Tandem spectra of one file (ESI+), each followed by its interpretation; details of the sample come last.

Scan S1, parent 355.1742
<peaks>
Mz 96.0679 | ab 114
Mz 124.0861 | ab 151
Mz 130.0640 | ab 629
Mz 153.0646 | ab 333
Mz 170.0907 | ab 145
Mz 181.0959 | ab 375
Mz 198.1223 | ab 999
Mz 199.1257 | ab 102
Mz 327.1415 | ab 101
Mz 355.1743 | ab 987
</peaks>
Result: Neutral losses: C2H4 to 327.1415. Low-mass fragments fit 124.0861 C6H10N3+. No confident formula. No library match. tR 216 s.

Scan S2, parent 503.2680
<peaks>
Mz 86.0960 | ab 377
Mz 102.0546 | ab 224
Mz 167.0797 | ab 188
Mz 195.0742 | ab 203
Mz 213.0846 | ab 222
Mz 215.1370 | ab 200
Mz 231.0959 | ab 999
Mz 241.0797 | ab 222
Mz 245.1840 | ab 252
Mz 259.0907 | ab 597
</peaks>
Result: Low-mass fragments fit 102.0546 C4H8NO2+, 86.0960 C5H12N+. Commonly read as 86.0960 (leucine or isoleucine immonium), though other structures fit. No confident formula. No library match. tR 219 s.

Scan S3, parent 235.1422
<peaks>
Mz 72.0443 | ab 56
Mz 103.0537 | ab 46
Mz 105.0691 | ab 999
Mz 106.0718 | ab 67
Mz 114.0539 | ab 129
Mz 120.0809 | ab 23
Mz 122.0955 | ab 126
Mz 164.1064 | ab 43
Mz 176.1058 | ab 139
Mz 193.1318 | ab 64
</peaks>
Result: Low-mass fragments fit 122.0955 C8H12N+, 105.0691 C8H9+, 72.0443 C3H6NO+. No confident formula. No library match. tR 220 s.

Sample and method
Source given for the study: food metagenome
Mass spectrometer: maXis
Extract: ethanol-water (19:1)
Method: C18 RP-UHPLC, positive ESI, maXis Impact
Strain: Empire brand, raised without antibiotics
Material: ground meat
Project: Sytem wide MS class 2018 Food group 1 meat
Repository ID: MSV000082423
